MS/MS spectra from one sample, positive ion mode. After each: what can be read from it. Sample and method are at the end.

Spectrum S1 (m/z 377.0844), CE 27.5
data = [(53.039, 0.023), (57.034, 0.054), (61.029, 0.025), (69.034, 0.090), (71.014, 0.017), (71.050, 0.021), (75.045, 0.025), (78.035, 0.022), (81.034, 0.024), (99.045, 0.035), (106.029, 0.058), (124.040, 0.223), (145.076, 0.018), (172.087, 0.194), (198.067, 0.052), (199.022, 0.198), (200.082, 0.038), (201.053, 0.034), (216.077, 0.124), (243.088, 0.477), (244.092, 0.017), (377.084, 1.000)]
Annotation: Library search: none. Ranked ion formulas (unconfirmed): C14H13N6O7+, score 0.40. Fragments with one fitting formula: 172.087 C10H10N3+, 124.040 C6H6NO2+, 99.045 C5H7O2+.

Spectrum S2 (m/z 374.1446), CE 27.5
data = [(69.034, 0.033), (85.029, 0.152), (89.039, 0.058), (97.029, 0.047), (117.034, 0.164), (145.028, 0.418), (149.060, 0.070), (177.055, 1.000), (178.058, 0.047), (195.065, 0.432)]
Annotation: [M+NH4]+ of C16H20O9; a weak lead is COc1cc(C=CC(=O)O)ccc1OC1OC(CO)C(O)C(O)C1O or something close to it. Estimated probability 0.61.
Structure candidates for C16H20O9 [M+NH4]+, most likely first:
  COc1cc(C=CC(=O)O)ccc1OC1OC(CO)C(O)C(O)C1O, p=61%
  Feruloyl Hexoside, COc1cc(C=CC(=O)OC2OC(CO)C(O)C(O)C2O)ccc1O, p=12%
  something else, p=27%
Peak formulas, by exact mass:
  195.065: C10H11O4+
  177.055: C10H9O3+
  149.060: C9H9O2+
  145.028: C9H5O2+
  117.034: C8H5O+
  97.029: C5H5O2+
  89.039: C7H5+
  85.029: C4H5O2+

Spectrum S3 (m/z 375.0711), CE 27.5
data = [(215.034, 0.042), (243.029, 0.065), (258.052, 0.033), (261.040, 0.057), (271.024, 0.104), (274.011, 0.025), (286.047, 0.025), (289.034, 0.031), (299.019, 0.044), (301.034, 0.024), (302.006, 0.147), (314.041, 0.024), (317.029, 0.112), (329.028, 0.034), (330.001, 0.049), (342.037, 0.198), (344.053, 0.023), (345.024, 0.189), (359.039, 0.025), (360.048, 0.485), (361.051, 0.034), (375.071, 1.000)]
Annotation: [M+H]+ of C18H14O9; a weak lead is COc1cc2c(=O)oc3c(OC)c(OC)c(O)c4c(=O)oc(c1OC)c2c34 or something close to it. Estimated probability 0.51.
Peak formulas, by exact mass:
  375.071: C18H15O9+ (precursor)
  360.048: C17H12O9+•
  345.024: C16H9O9+
  342.037: C17H10O8+•
  317.029: C15H9O8+
  301.034: C15H9O7+
  289.034: C14H9O7+
  261.040: C13H9O6+
  243.029: C13H7O5+
  215.034: C12H7O4+

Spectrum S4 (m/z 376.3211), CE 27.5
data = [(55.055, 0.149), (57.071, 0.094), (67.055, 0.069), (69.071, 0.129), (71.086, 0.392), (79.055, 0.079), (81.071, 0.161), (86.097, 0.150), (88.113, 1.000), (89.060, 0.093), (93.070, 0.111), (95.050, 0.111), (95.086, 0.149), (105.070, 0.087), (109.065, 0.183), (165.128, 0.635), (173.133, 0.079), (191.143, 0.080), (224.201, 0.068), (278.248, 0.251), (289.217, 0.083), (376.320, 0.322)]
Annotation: Likely formula C24H41NO2 ([M+H]+, ion C24H42NO2+). Estimated probability 0.75.
Peak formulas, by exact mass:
  376.320: C24H42NO2+ (precursor)
  289.217: C19H29O2+
  278.248: C18H32NO+
  224.201: C14H26NO+
  191.143: C13H19O+
  173.133: C13H17+
  165.128: C11H17O+
  109.065: C7H9O+
  105.070: C8H9+
  95.086: C7H11+
  95.050: C6H7O+
  93.070: C7H9+
  88.113: C5H14N+
  86.097: C5H12N+
  81.071: C6H9+
  79.055: C6H7+
  71.086: C5H11+
  69.071: C5H9+
  67.055: C5H7+
  57.071: C4H9+
  55.055: C4H7+

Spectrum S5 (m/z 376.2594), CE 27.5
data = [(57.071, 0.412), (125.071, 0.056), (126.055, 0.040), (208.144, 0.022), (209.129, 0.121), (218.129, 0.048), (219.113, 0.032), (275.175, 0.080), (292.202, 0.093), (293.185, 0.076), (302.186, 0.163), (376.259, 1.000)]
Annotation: [M+H]+ of C21H33N3O3, probably CC(C)(C)C(=O)Nc1cc(NC(=O)C(C)(C)C)cc(NC(=O)C(C)(C)C)c1. Estimated probability 0.75.
Structure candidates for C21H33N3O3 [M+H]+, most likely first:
  CC(C)(C)C(=O)Nc1cc(NC(=O)C(C)(C)C)cc(NC(=O)C(C)(C)C)c1, p=75%
  something else, p=25%
Peak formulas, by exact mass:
  376.259: C21H34N3O3+ (precursor)
  302.186: C17H24N3O2+
  292.202: C16H26N3O2+ (*Nc1cc(NC(=O)C(C)(C)C)cc(NC(=O)C(C)(C)C)c1)
  275.175: C16H23N2O2+ (*c1cc(NC(=O)C(C)(C)C)cc(NC(=O)C(C)(C)C)c1)
  219.113: C12H15N2O2+
  218.129: C12H16N3O+
  209.129: C11H17N2O2+
  208.144: C11H18N3O+
  126.055: C6H8NO2+
  125.071: C6H9N2O+
  57.071: C4H9+ (*C(C)(C)C)

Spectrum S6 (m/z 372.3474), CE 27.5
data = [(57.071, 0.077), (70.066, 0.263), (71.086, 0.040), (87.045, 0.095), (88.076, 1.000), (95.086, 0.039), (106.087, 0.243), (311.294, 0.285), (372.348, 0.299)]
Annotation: Likely formula C22H45NO3 ([M+H]+, ion C22H46NO3+). Estimated probability 0.90.
Structure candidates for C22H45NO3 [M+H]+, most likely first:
  N,N-bis(2-hydroxyethyl)octadecanamide, CCCCCCCCCCCCCCCCCC(=O)N(CCO)CCO, p=30%
  2-(2-hydroxyethylamino)ethyl octadecanoate, CCCCCCCCCCCCCCCCCC(=O)OCCNCCO, p=7%
  something else, p=63%
Peak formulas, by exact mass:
  372.348: C22H46NO3+ (precursor)
  311.294: C20H39O2+
  106.087: C4H12NO2+
  88.076: C4H10NO+
  87.045: C4H7O2+
  71.086: C5H11+
  70.066: C4H8N+
  57.071: C4H9+

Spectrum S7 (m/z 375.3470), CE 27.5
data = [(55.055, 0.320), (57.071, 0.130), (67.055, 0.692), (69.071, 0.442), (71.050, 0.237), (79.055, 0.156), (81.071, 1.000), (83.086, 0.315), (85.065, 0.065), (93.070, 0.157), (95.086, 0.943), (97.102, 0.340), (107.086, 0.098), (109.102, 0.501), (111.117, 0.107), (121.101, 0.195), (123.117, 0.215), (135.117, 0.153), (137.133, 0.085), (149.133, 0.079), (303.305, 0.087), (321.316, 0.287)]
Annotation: Likely formula C22H46O4 ([M+H]+, ion C22H47O4+). Estimated probability 0.90.
Peak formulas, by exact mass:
  321.316: C22H41O+
  303.305: C22H39+
  149.133: C11H17+
  137.133: C10H17+
  135.117: C10H15+
  123.117: C9H15+
  121.101: C9H13+
  111.117: C8H15+
  109.102: C8H13+
  107.086: C8H11+
  97.102: C7H13+
  95.086: C7H11+
  93.070: C7H9+
  85.065: C5H9O+
  83.086: C6H11+
  81.071: C6H9+
  79.055: C6H7+
  71.050: C4H7O+
  69.071: C5H9+
  67.055: C5H7+
  57.071: C4H9+
  55.055: C4H7+

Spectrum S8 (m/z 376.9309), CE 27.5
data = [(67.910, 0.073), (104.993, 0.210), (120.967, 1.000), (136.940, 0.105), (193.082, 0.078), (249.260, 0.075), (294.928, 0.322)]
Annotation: Likely inorganic or metal-containing ion. Estimated probability 0.80.

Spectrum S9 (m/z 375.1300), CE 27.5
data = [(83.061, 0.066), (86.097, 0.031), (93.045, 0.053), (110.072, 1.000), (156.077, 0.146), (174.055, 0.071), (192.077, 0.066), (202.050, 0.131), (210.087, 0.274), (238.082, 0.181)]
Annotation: Likely formula C17H18N4O6 ([M+H]+, ion C17H19N4O6+). Estimated probability 0.82.
Structure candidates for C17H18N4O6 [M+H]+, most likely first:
  O=C(CCNC(=O)c1ccccc1C(=O)O)NC(Cc1cnc[nH]1)C(=O)O, p=24%
  something else, p=76%
Peak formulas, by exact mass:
  238.082: C10H12N3O4+
  210.087: C9H12N3O3+
  202.050: C11H8NO3+
  192.077: C9H10N3O2+
  174.055: C10H8NO2+
  156.077: C6H10N3O2+
  110.072: C5H8N3+
  93.045: C5H5N2+
  83.061: C4H7N2+

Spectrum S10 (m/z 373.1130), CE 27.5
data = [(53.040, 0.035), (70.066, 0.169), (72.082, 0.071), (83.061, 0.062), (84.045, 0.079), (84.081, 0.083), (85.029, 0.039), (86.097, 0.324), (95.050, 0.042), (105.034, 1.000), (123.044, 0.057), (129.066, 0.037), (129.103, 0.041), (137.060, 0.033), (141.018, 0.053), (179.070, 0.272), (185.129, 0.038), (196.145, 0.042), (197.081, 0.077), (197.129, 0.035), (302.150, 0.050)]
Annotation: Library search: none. No confident formula. Fragments with one fitting formula: 141.018 C6H5O4+, 123.044 C7H7O2+, 84.081 C5H10N+, 84.045 C4H6NO+.

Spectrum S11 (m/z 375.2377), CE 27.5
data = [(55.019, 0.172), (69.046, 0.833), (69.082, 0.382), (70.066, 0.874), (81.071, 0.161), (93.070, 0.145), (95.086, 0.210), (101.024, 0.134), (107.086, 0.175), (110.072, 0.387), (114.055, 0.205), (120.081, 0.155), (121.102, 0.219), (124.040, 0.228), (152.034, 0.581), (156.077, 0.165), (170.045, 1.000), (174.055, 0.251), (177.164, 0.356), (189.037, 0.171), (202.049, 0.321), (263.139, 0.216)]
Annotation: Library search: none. No confident formula. Fragments with one fitting formula: 170.045 C7H8NO4+, 156.077 C6H10N3O2+, 152.034 C7H6NO3+, 124.040 C6H6NO2+, 121.102 C9H13+, 120.081 C8H10N+, 114.055 C5H8NO2+, 110.072 C5H8N3+, 107.086 C8H11+, 101.024 C4H5O3+, 95.086 C7H11+, 93.070 C7H9+, 81.071 C6H9+. Possible markers: 120.081 (phenylalanine immonium), 110.072 (histidine immonium).

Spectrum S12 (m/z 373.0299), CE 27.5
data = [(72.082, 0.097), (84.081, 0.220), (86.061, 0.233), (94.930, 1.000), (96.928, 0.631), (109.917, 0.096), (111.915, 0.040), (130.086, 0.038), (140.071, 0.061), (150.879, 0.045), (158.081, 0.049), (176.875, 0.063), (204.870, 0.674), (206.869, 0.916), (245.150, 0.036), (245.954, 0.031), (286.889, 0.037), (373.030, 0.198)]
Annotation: Likely inorganic or metal-containing ion. Estimated probability 0.65.

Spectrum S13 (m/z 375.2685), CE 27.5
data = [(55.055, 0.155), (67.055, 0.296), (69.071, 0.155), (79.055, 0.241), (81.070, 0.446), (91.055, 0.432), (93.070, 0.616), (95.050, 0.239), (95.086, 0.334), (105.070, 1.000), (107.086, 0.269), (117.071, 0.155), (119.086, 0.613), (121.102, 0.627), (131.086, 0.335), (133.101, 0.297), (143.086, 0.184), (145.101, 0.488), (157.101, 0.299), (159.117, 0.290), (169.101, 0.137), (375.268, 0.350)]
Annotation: Tentative composition C27H35O+. Estimated probability 0.74.
Structure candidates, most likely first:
  3-hydroxy-10'-apo-alpha-carotenal, CC(C=CC=O)=CC=CC=C(C)C=CC=C(C)C=CC1C(C)=CC(O)CC1(C)C as [M+H-H2O]+, p=13%
  CC(C=CC=O)=CC=CC=C(C)C=CC=C(C)C=CC1C(C)=CC=CC1(C)C as [M+H]+ (in silico), p=9%
  something else, p=78%
Peak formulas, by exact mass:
  375.268: C27H35O+ (precursor)
  169.101: C13H13+
  159.117: C12H15+
  157.101: C12H13+
  145.101: C11H13+
  143.086: C11H11+
  133.101: C10H13+
  131.086: C10H11+
  121.102: C9H13+
  119.086: C9H11+
  117.071: C9H9+
  107.086: C8H11+
  105.070: C8H9+
  95.086: C7H11+
  95.050: C6H7O+
  93.070: C7H9+
  91.055: C7H7+
  81.070: C6H9+
  79.055: C6H7+
  69.071: C5H9+
  67.055: C5H7+
  55.055: C4H7+

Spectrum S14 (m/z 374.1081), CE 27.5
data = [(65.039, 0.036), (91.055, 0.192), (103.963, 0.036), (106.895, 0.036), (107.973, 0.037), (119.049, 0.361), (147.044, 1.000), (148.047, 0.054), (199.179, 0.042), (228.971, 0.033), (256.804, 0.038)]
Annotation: [M+NH4]+ of C15H16O10; probably Coumaroyl + C6H9O8, O=C(C=Cc1ccc(O)cc1)OC(C(=O)O)C(O)C(O)C(O)C(=O)O or a near isomer. Estimated probability 0.75.
Structure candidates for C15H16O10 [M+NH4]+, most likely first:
  Coumaroyl + C6H9O8, O=C(C=Cc1ccc(O)cc1)OC(C(=O)O)C(O)C(O)C(O)C(=O)O, p=44%
  O=C(C=Cc1ccc(OC(=O)C(O)CO)cc1)OOC(=O)C(O)CO, p=3%
  something else, p=53%
Peak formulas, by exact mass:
  147.044: C9H7O2+
  119.049: C8H7O+
  91.055: C7H7+

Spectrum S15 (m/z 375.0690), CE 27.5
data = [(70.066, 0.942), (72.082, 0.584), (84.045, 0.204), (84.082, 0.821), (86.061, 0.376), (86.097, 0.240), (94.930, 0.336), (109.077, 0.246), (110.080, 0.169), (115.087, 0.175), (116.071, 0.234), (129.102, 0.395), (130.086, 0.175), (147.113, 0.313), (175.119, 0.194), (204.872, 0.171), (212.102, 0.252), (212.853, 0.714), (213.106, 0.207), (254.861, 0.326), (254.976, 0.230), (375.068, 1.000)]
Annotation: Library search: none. No confident formula. Fragments with one fitting formula: 147.113 C6H15N2O2+, 130.086 C6H12NO2+, 129.102 C6H13N2O+, 115.087 C5H11N2O+, 109.077 C6H9N2+.

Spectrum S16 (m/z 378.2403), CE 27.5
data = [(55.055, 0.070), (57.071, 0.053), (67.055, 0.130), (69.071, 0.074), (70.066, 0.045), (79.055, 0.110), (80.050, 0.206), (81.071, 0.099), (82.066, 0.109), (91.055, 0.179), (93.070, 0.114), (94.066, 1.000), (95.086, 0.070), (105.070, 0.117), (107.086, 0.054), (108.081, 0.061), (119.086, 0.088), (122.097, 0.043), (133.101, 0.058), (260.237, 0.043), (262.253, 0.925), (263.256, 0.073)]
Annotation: Likely formula C18H36NO5P ([M+H]+, ion C18H37NO5P+). Estimated probability 0.95.
Peak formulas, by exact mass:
  133.101: C10H13+
  122.097: C8H12N+
  119.086: C9H11+
  108.081: C7H10N+
  107.086: C8H11+
  105.070: C8H9+
  95.086: C7H11+
  94.066: C6H8N+
  93.070: C7H9+
  91.055: C7H7+
  82.066: C5H8N+
  81.071: C6H9+
  80.050: C5H6N+
  79.055: C6H7+
  70.066: C4H8N+
  69.071: C5H9+
  67.055: C5H7+
  57.071: C4H9+
  55.055: C4H7+

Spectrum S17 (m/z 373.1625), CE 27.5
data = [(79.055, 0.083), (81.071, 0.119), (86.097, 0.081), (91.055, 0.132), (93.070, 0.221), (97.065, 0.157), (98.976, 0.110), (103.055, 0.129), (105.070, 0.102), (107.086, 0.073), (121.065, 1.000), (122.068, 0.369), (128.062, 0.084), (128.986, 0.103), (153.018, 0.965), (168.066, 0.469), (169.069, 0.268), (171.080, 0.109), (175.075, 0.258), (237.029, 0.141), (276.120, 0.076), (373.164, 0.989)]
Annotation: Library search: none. No confident formula. Fragments with one fitting formula: 171.080 C12H11O+, 168.066 C8H10NO3+, 121.065 C8H9O+, 107.086 C8H11+, 105.070 C8H9+, 97.065 C6H9O+, 93.070 C7H9+, 79.055 C6H7+.

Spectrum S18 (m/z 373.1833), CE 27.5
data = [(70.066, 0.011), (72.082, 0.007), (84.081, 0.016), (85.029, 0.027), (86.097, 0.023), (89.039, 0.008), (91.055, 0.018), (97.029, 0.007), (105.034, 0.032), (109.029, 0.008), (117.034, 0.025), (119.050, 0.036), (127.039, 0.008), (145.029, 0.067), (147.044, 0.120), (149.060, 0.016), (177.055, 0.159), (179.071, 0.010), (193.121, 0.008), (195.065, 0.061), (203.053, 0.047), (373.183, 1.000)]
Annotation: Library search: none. No confident formula. Fragments with one fitting formula: 127.039 C6H7O3+, 109.029 C6H5O2+, 91.055 C7H7+, 89.039 C7H5+, 86.097 C5H12N+, 84.081 C5H10N+.

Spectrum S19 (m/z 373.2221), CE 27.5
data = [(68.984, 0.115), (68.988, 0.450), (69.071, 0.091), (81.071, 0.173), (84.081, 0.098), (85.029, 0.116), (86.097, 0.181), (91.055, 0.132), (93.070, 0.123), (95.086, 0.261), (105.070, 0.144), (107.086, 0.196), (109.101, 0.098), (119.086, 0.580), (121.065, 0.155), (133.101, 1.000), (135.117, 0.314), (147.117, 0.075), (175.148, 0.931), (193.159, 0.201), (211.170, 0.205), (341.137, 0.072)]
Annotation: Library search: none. No confident formula. Precursor loses C6H10O5 to 211.170, C6H12O6 to 193.159. Fragments with one fitting formula: 147.117 C11H15+, 135.117 C10H15+, 133.101 C10H13+, 121.065 C8H9O+, 119.086 C9H11+, 109.101 C8H13+, 107.086 C8H11+, 105.070 C8H9+, 95.086 C7H11+, 93.070 C7H9+, 91.055 C7H7+, 85.029 C4H5O2+.

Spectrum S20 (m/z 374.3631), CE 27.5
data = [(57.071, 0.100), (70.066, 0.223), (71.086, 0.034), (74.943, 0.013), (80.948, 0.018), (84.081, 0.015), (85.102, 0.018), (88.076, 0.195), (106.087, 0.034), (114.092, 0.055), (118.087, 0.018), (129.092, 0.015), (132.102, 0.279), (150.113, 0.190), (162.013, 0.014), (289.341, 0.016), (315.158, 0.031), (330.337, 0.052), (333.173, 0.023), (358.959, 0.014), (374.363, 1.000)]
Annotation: [M]+ of C22H48NO3; a weak lead is hexadecyl-tris(2-hydroxyethyl)azanium, CCCCCCCCCCCCCCCC[N+](CCO)(CCO)CCO or something close to it. Estimated probability 0.58.
Structure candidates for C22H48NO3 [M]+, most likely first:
  hexadecyl-tris(2-hydroxyethyl)azanium, CCCCCCCCCCCCCCCC[N+](CCO)(CCO)CCO, p=58%
  something else, p=42%
Peak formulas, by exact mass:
  374.363: C22H48NO3+ (precursor)
  330.337: C20H44NO2+
  150.113: C6H16NO3+
  132.102: C6H14NO2+
  129.092: C7H13O2+
  118.087: C5H12NO2+
  114.092: C6H12NO+
  106.087: C4H12NO2+
  88.076: C4H10NO+
  85.102: C6H13+
  84.081: C5H10N+
  71.086: C5H11+
  70.066: C4H8N+
  57.071: C4H9+

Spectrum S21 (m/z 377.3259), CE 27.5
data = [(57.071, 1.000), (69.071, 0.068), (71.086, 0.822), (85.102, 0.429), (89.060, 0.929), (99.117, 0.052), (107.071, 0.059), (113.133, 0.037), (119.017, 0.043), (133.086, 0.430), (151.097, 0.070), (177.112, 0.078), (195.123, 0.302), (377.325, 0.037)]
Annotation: [M+H]+ of C21H44O5; a weak lead is 2-[2-[2-(2-tridecoxyethoxy)ethoxy]ethoxy]ethanol, CCCCCCCCCCCCCOCCOCCOCCOCCO or something close to it. Estimated probability 0.58.
Structure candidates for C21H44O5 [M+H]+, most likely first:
  2-[2-[2-(2-tridecoxyethoxy)ethoxy]ethoxy]ethanol, CCCCCCCCCCCCCOCCOCCOCCOCCO, p=58%
  something else, p=42%
Peak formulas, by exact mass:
  377.325: C21H45O5+ (precursor)
  195.123: C8H19O5+
  151.097: C6H15O4+
  107.071: C4H11O3+
  99.117: C7H15+
  85.102: C6H13+
  71.086: C5H11+
  69.071: C5H9+
  57.071: C4H9+

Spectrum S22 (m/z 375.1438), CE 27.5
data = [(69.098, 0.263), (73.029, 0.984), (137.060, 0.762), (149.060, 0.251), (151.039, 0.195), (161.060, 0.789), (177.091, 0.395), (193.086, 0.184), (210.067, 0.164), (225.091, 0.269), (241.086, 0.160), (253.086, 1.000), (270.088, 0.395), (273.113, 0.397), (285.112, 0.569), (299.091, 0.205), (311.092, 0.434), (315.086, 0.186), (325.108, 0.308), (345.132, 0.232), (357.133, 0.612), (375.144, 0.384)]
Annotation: [M+H]+ of C20H22O7; a weak lead is COc1cc(C2Oc3c(OC)cc(C(=O)CCO)cc3C2CO)ccc1O or something close to it. Estimated probability 0.50.
Structure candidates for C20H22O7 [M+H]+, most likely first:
  COc1cc(C2Oc3c(OC)cc(C(=O)CCO)cc3C2CO)ccc1O, p=36%
  something else, p=64%
Peak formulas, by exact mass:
  375.144: C20H23O7+ (precursor)
  357.133: C20H21O6+
  325.108: C19H17O5+
  311.092: C18H15O5+
  299.091: C17H15O5+
  285.112: C17H17O4+
  273.113: C16H17O4+
  270.088: C16H14O4+•
  253.086: C16H13O3+
  241.086: C15H13O3+
  225.091: C15H13O2+
  210.067: C14H10O2+•
  193.086: C11H13O3+
  177.091: C11H13O2+
  161.060: C10H9O2+
  151.039: C8H7O3+
  149.060: C9H9O2+
  137.060: C8H9O2+
  73.029: C3H5O2+

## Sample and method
Source given for the study: Persicaria chinensis
Instrument: Q Exactive
Dataset: Reference metabolome of Persicaria chinensis, several tissues, redundant spectra removed
